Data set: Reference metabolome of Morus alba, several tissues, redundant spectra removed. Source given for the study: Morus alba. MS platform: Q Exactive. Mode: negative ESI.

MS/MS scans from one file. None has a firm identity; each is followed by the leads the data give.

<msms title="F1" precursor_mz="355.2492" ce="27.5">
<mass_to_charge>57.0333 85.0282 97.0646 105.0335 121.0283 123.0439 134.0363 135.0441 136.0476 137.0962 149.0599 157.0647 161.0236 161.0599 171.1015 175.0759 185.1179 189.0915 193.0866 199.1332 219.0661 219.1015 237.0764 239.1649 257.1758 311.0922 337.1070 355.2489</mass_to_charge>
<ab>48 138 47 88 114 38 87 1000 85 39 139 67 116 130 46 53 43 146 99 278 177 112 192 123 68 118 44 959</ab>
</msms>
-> Ion formula probably C20H35O5-.

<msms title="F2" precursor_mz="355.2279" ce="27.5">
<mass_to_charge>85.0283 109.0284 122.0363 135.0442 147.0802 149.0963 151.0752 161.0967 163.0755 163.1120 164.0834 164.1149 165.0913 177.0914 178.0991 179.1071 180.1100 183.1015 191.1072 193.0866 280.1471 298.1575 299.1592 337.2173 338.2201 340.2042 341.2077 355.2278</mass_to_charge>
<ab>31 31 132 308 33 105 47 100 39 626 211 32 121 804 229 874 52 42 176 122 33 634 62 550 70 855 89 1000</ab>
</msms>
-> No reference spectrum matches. No formula scored well. Mass differences fit H2O to 337.2173. Fragments with one fitting formula: 122.0363 C5H4N3O-.

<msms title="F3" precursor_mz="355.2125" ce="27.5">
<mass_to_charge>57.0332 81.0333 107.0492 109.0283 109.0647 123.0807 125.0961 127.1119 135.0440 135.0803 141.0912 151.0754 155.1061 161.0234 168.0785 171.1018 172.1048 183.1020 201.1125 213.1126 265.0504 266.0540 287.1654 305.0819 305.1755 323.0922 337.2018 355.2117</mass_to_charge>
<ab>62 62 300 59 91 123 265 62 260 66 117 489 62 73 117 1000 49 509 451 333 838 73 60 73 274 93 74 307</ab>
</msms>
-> Likely formula C19H32O6 ([M-H]-, ion C19H31O6-).
